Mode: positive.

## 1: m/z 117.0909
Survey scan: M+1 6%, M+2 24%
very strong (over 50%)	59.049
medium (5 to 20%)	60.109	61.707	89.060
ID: The ion is C6H13O2+. Confidence 1.00. RT 24.9 min. Collision energy 40.
Fragment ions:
- 89.060: C4H9O2+ loss of C2H4
- 59.049: C3H7O+ loss of C3H6O

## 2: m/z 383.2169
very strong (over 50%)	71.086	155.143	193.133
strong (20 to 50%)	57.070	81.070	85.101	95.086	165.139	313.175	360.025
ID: Tentative formulas, best first: C19H31N2O6+ 0.76. If C19H31N2O6+: fragment formulas: 313.175 C15H25N2O5+, 193.133 C11H17N2O+, 165.139 C10H17N2+, 155.143 C10H19O+, 95.086 C7H11+, 85.101 C6H13+, 81.070 C6H9+, 71.086 C5H11+, 57.070 C4H9+. The spectrum may be mixed. RT 24.7 min. Collision energy 40.

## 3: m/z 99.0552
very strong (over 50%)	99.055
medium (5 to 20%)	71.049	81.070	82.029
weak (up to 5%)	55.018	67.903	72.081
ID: Ion C4H7N2O+, likely [M+H]+ of C4H6N2O; structure open. The spectrum may be mixed. RT 24.8 min. Collision energy 40.

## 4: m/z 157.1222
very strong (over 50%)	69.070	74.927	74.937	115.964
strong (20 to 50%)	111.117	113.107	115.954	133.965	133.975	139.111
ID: Ion C9H17O2+, likely [M+H]+ of C9H16O2; structure open. Some main peaks are unassigned, so the spectrum may be mixed. The spectrum may be mixed. RT 24.9 min. Collision energy 40.

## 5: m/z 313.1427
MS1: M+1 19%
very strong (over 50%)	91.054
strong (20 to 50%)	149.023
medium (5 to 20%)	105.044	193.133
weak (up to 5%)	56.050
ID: Small ions: 105.044 C6H5N2+, 91.054 C7H7+. RT 24.9 min. Collision energy 40.

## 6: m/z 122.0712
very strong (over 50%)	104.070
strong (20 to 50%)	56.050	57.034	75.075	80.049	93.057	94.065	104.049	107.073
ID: Small ions: 94.065 C6H8N+, 80.049 C5H6N+, 57.034 C3H5O+. The spectrum may be mixed. RT 24.9 min. Collision energy 40.

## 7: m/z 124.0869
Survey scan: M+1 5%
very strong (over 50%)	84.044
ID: Ion formula probably C6H10N3+. A better scan would help confirm this. Some main peaks are unassigned, so the spectrum may be mixed. RT 25.0 min. Collision energy 40.

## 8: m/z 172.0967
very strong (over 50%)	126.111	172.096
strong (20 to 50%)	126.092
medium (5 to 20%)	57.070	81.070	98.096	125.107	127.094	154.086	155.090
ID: The ion is C8H14NO3+. The spectrum may be mixed. RT 24.8 min. Collision energy 40.

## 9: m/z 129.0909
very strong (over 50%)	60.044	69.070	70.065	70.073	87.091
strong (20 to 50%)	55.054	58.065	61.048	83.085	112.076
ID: Losses from the precursor: CH2O2 to 83.085, C2H4O2 to 69.070. Small ions: 87.091 C4H11N2+, 83.085 C6H11+, 70.065 C4H8N+, 69.070 C5H9+, 60.044 C2H6NO+, 58.065 C3H8N+, 55.054 C4H7+. The spectrum may be mixed. RT 24.8 min. Collision energy 40.

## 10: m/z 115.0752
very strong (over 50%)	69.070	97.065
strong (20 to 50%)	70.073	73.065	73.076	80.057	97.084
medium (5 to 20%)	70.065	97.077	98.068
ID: Losses from the precursor: H2O to 97.065, CH2O2 to 69.070. Small ions: 97.065 C6H9O+, 73.076 C3H9N2+, 73.065 C4H9O+, 70.065 C4H8N+, 69.070 C5H9+. The spectrum may be mixed. RT 24.8 min. Collision energy 40.

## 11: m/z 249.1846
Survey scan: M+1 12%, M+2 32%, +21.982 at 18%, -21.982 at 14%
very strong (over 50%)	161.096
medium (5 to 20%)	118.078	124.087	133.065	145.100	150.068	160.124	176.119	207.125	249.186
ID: Ion C16H25O2+, likely [M+H]+ of C16H24O2; structure open. Confidence 0.86. RT 24.8 min. Collision energy 40.
Fragment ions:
- 249.186: precursor
- 176.119: C12H16O+•
- 161.096: C11H13O+ loss of C5H12O
- 145.100: C11H13+ loss of C5H12O2
- 133.065: C9H9O+ loss of C7H16O
- 118.078: C9H10+•

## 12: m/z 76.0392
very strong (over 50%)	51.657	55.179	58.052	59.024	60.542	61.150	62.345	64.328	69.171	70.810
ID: Ion formula probably C2H6NO2+. Some main peaks are unassigned, so the spectrum may be mixed. RT 24.8 min. Collision energy 40.

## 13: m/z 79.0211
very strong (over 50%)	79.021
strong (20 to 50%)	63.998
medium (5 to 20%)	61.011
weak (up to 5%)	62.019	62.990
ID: [M+H]+ of C2H6OS; best candidate, uncertain: Dimethyl sulfoxide, C[S+](C)[O-]. Confidence 0.65. RT 24.8 min. Collision energy 40.
Fragment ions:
- 79.021: precursor
- 62.990: CH3OS+ loss of CH4
- 61.011: C2H5S+ loss of H2O
Chance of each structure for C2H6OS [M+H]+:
- Dimethyl sulfoxide, C[S+](C)[O-]: 0.65
- other: 0.35

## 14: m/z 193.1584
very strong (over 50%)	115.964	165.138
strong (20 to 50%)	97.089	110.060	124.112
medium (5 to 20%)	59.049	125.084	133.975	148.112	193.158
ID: Ion C13H21O+, likely [M+H]+ of C13H20O; structure open. Some main peaks are unassigned, so the spectrum may be mixed. The spectrum may be mixed. RT 24.7 min. Collision energy 40.

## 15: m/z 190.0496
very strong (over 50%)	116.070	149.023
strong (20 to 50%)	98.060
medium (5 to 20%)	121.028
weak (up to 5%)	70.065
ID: Ion formula probably C10H8NO3+. Confidence 0.86. The spectrum may be mixed. RT 24.9 min. Collision energy 40.
Fragment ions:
- 149.023: C8H5O3+ loss of C2H3N
- 121.028: C7H5O2+ loss of C3H3NO

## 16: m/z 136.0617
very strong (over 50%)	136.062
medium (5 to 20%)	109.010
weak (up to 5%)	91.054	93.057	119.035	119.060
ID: The ion is C5H6N5+. The spectrum may be mixed. RT 24.8 min. Collision energy 40.

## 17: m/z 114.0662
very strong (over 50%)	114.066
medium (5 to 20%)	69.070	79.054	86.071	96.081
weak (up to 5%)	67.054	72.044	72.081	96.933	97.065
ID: Ion formula probably C4H8N3O+. This spectrum alone may not be enough to confirm it. The spectrum may be mixed. RT 24.8 min. Collision energy 40.

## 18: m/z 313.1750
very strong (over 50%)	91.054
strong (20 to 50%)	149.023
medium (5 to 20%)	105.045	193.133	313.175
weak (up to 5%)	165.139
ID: Tentative formulas, best first: C15H25N2O5+ 0.93. The first would be C15H24N2O5 as [M+H]+. If C15H25N2O5+: assigned ions: 193.133 C11H17N2O+, 165.139 C10H17N2+, 149.023 C8H5O3+, 105.045 C6H5N2+, 91.054 C7H7+. The spectrum may be mixed. RT 24.8 min. Collision energy 40.

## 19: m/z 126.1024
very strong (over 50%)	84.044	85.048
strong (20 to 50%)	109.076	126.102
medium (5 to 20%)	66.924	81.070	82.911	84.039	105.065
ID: Ion C6H12N3+, likely [M+H]+ of C6H11N3; structure open. The spectrum may be mixed. RT 24.9 min. Collision energy 40.

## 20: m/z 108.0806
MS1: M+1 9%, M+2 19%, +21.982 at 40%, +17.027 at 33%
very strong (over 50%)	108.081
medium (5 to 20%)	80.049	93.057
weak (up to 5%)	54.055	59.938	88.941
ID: Ion C7H10N+, likely [M+H]+ of C7H9N; structure open. Confidence 0.77. RT 24.9 min. Collision energy 40.
Fragment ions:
- 108.081: precursor
- 93.057: C6H7N+•
- 80.049: C5H6N+ loss of C2H4
Chance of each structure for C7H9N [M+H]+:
- 4-Methylaniline, Cc1ccc(N)cc1: 0.48
- 3-ethylpyridine, CCc1cccnc1: 0.15
- 2-ethylpyridine, CCc1ccccn1: 0.09
- other: 0.28

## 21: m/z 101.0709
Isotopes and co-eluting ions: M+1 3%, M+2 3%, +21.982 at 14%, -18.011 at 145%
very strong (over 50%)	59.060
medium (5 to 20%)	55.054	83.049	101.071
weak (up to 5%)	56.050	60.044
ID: Ion C4H9N2O+, likely [M+H]+ of C4H8N2O; structure open. Likely class: Carboxylic acids and derivatives. Confidence 0.80. RT 24.8 min. Collision energy 40.
Fragment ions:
- 101.071: precursor
- 60.044: C2H6NO+ loss of C2H3N
- 59.060: C2H7N2+ loss of C2H2O
- 56.050: C3H6N+ loss of CH3NO
Chance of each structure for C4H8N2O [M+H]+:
- N-(1-aminoethylidene)acetamide, CC(=O)N=C(C)N: 0.10
- N-(methyliminomethyl)acetamide, CN=CNC(C)=O: 0.05
- other: 0.85

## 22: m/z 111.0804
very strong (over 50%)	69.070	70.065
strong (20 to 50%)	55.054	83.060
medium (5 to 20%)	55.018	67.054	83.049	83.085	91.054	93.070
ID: Losses from the precursor: C2H2O to 69.070. Small ions: 93.070 C7H9+, 83.085 C6H11+, 83.060 C4H7N2+, 83.049 C5H7O+, 70.065 C4H8N+, 69.070 C5H9+, 67.054 C5H7+, 55.054 C4H7+, 55.018 C3H3O+. The spectrum may be mixed. RT 24.8 min. Collision energy 40.

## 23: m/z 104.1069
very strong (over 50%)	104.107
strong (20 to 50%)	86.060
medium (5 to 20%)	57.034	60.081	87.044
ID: The ion is C5H14NO+. The spectrum may be mixed. RT 24.8 min. Collision energy 40.

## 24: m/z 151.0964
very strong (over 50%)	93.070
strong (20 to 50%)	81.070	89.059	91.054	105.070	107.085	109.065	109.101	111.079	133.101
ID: The ion is C6H15O4+. Some main peaks are unassigned, so the spectrum may be mixed. The spectrum may be mixed. RT 24.9 min. Collision energy 40.

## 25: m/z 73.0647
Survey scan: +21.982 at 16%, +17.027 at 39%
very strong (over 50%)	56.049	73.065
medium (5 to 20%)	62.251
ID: The ion is C4H9O+. A better scan would help confirm this. RT 24.9 min. Collision energy 40.

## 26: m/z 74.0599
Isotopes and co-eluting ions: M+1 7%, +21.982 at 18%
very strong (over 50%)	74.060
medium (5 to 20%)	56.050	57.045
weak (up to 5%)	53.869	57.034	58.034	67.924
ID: Ion C3H8NO+, likely [M+H]+ of C3H7NO; structure open. RT 24.8 min. Collision energy 40.

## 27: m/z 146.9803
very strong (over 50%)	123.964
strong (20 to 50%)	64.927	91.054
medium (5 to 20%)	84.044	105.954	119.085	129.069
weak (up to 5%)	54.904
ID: Not annotated. The spectrum may be mixed. RT 24.8 min. Collision energy 40.

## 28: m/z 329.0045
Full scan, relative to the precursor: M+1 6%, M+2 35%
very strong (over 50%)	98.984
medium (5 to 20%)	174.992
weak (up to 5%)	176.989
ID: Tentative formulas, best first: C7H11ClN4O7P+ 0.09. RT 24.9 min. Collision energy 40.

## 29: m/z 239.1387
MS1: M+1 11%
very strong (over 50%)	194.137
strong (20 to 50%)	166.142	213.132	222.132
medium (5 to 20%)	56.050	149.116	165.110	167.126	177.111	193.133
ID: Ion formula probably C12H19N2O3+. This ion alone may not settle the call. Some main peaks are unassigned, so the spectrum may be mixed. RT 24.8 min. Collision energy 40.

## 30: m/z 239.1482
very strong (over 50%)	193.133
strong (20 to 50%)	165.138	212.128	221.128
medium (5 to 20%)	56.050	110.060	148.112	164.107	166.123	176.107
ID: Small ions: 166.123 C10H16NO+, 165.138 C10H17N2+, 164.107 C10H14NO+, 56.050 C3H6N+. The spectrum may be mixed. RT 24.7 min. Collision energy 40.

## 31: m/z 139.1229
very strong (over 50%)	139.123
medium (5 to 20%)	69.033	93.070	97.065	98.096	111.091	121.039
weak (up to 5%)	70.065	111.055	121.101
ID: The ion is C8H15N2+. The spectrum may be mixed. RT 24.9 min. Collision energy 40.

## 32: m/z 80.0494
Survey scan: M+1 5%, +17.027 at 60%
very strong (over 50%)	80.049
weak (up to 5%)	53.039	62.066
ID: The ion is C5H6N+. A better scan would help confirm this. Confidence 0.91. RT 24.8 min. Collision energy 40.
Fragment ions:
- 80.049: precursor
- 53.039: C4H5+ loss of HCN

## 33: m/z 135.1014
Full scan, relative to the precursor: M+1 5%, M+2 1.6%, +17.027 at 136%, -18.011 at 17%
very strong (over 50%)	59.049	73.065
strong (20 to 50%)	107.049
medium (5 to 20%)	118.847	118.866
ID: Ion C6H15O3+, likely [M+H]+ of C6H14O3; structure open. Confidence 0.78. RT 24.9 min. Collision energy 40.
Fragment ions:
- 73.065: C4H9O+ loss of C2H6O2
- 59.049: C3H7O+ loss of C3H8O2
Chance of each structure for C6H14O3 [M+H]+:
- Diglyme, COCCOCCOC: 0.30
- 1,2,6-Hexanetriol, OCCCCC(O)CO: 0.22
- 1-(1-methoxypropoxy)ethanol, CCC(OC)OC(C)O: 0.08
- other: 0.40

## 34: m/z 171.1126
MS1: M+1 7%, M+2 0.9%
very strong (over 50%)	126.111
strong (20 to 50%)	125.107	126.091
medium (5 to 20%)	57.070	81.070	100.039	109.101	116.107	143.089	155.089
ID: Ion C8H15N2O2+, likely [M+H]+ of C8H14N2O2; structure open. RT 24.9 min. Collision energy 40.

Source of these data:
Mass spectrometer: Thermo Q Exactive HF-X Orbitrap
Run type: pooled QC
Method: data-dependent MS/MS, positive mode
Sample: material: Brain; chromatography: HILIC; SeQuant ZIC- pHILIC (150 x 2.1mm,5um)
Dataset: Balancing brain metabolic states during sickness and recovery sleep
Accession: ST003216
